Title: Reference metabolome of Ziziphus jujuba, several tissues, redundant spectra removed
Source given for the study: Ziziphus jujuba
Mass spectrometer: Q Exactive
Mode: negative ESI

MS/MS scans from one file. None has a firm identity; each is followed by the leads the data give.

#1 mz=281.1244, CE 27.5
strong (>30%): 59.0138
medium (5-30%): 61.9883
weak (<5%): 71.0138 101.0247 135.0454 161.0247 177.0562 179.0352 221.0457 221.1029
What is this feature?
Ion C11H21O8-, likely [M+CH3COO]- of C9H18O6; structure open.
Peak formulas, by exact mass: 59.0138 C2H3O2- | 135.0454 C8H7O2- (C3H14O6 lost) | 179.0352 C9H7O4- (C2H14O4 lost)
Structure candidates for C9H18O6 [M+CH3COO]-, most likely first: 0.11 2-(hydroxymethyl)-6-propan-2-yloxyoxane-3,4,5-triol, CC(C)OC1OC(CO)C(O)C(O)C1O | 0.04 2,5-bis(hydroxymethyl)-2-propan-2-yloxyoxolane-3,4-diol, CC(C)OC1(CO)OC(CO)C(O)C1O | 0.85 something else

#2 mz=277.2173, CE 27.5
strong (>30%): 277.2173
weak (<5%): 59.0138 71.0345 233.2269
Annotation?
The ion is C18H29O2-. Likely class: Fatty Acyls.
Peak formulas, by exact mass: 59.0138 C2H3O2- | 233.2269 C17H29- (CO2 lost) | 277.2173 C18H29O2- (precursor)

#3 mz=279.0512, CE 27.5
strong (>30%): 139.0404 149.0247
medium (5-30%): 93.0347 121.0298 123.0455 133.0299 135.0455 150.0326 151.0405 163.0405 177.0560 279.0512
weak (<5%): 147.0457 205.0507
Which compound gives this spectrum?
Tentative composition C13H11O7-.
Peak formulas, by exact mass: 93.0347 C6H5O- (C7H6O6 lost) | 121.0298 C7H5O2- (C6H6O5 lost) | 123.0455 C7H7O2- (C6H4O5 lost) | 133.0299 C8H5O2- (C5H6O5 lost) | 135.0455 C8H7O2- (C5H4O5 lost) | 139.0404 C7H7O3- (C6H4O4 lost) | 147.0457 C9H7O2- (C4H4O5 lost) | 149.0247 C8H5O3- (C5H6O4 lost) | 151.0405 C8H7O3- (C5H4O4 lost) | 163.0405 C9H7O3- (C4H4O4 lost) | 177.0560 C10H9O3- (C3H2O4 lost) | 205.0507 C11H9O4- (C2H2O3 lost) | 279.0512 C13H11O7- (precursor)

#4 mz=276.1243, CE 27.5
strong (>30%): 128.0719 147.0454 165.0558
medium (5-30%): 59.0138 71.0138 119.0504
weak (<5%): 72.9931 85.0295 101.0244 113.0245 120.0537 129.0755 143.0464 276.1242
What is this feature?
Ranked ion formulas (unconfirmed): C15H18NO4- (score 0.73, explains 80%). If right, neutral C15H19NO4, [M-H]-. Assuming C15H18NO4-: peaks explained: 165.0558 C9H9O3-, 147.0454 C9H7O2-, 128.0719 C6H10NO2-, 119.0504 C8H7O-, 71.0138 C3H3O2-, 59.0138 C2H3O2-. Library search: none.

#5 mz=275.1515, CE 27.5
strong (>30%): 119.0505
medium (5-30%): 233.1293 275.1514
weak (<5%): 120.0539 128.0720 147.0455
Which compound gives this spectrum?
Likely Coumaroyl agmatine, NC(N)=NCCCCNC(=O)C=Cc1ccc(O)cc1 or a close isomer (C14H20N4O2, [M-H]-). Likely class: Cinnamic acids and derivatives.
Peak formulas, by exact mass: 119.0505 C8H7O- (C6H12N4O lost) | 128.0720 C6H10NO2- (C8H9N3 lost) | 233.1293 C13H17N2O2- (CH2N2 lost) | 275.1514 C14H19N4O2- (precursor)
Structure candidates for C14H20N4O2 [M-H]-, most likely first: 0.48 Coumaroyl agmatine, NC(N)=NCCCCNC(=O)C=Cc1ccc(O)cc1 | 0.52 something else

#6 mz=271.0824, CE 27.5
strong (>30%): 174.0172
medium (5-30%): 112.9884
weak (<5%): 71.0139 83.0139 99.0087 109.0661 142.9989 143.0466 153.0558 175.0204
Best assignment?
Ion C12H15O7-, likely [M-H]- of C12H16O7; structure open.
Peak formulas, by exact mass: 112.9884 C4HO4- (C8H14O3 lost) | 153.0558 C8H9O3- (C4H6O4 lost) | 174.0172 C6H6O6-•

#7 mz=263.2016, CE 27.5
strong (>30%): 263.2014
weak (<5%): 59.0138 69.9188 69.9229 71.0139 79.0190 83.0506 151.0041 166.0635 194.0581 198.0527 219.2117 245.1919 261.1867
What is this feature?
Tentative composition C17H27O2-.

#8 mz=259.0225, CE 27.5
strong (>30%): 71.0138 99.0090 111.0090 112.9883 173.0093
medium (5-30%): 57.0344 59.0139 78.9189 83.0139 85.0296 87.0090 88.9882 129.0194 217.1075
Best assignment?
Ranked ion formulas (unconfirmed): C6H12O9P- (score 0.70, explains 81%); C7H12ClO8- (score 0.08, explains 84%). If right, neutral C6H13O9P, [M-H]-. Assuming C6H12O9P-: fragments: 173.0093 C6H5O6-, 129.0194 C5H5O4-, 112.9883 C4HO4-, 111.0090 C5H3O3-, 99.0090 C4H3O3-, 88.9882 C2HO4-, 87.0090 C3H3O3-, 85.0296 C4H5O2-, 83.0139 C4H3O2-, 71.0138 C3H3O2-, 59.0139 C2H3O2-, 57.0344 C3H5O-. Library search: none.

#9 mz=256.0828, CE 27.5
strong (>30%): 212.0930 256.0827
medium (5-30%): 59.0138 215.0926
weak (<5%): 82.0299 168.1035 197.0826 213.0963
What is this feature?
Neutral losses: CO2 to 212.0930. Ranked ion formulas (unconfirmed): C11H14NO6- (score 0.70, explains 74%). Assuming C11H14NO6-: fragments: 212.0930 C10H14NO4-, 168.1035 C9H14NO2-, 59.0138 C2H3O2-. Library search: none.

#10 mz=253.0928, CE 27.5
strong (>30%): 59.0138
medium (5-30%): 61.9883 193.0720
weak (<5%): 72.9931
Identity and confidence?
Tentative composition C9H17O8-.
Peak formulas, by exact mass: 59.0138 C2H3O2- (C7H14O6 lost) | 193.0720 C7H13O6- (C2H4O2 lost)

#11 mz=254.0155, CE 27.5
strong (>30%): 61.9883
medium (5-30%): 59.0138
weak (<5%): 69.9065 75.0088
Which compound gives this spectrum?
Ranked ion formulas (unconfirmed): C7H12NO5S2- (score 0.44, explains 85%). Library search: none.

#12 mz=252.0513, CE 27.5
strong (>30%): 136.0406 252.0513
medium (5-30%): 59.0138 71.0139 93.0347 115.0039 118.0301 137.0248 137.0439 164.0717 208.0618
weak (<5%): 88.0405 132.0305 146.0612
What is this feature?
Likely N-Salicyloylaspartic acid, O=C(O)CC(NC(=O)c1ccccc1O)C(=O)O (C11H11NO6, [M-H]-). Likely class: Carboxylic acids and derivatives.
Peak formulas, by exact mass: 59.0138 C2H3O2- acetate or sugar cross-ring ion | 71.0139 C3H3O2- (C8H7NO4 lost) | 93.0347 C6H5O- (*c1ccccc1O) | 115.0039 C4H3O4- (*C(CC(=O)O)C(=O)O) | 118.0301 C7H4NO- (C4H6O5 lost) | 136.0406 C7H6NO2- (*NC(=O)c1ccccc1O) | 137.0248 C7H5O3- (C4H5NO3 lost) | 164.0717 C9H10NO2- (C2O4 lost) | 208.0618 C10H10NO4- (CO2 lost) | 252.0513 C11H10NO6- (precursor)
Structure candidates for C11H11NO6 [M-H]-, most likely first: 0.74 N-Salicyloylaspartic acid, O=C(O)CC(NC(=O)c1ccccc1O)C(=O)O | 0.26 something else

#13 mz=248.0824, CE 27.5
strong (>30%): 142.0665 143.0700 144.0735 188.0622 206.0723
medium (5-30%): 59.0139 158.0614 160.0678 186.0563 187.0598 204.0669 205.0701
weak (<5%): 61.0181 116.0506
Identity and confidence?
Tentative composition C15H10N3O-.

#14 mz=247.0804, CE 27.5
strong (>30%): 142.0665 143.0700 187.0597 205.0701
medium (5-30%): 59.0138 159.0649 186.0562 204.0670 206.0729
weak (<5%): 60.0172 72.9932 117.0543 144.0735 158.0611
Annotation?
Neutral losses: C2H2O to 205.0701, C2H4O2 to 187.0597. Small ions: 59.0138 C2H3O2-. No formula scored well. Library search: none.

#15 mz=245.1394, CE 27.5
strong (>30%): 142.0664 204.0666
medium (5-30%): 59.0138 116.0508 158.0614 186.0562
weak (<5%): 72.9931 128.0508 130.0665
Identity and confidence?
Tentative composition C12H21O5-. Much of the strong signal is not assigned to this ion.
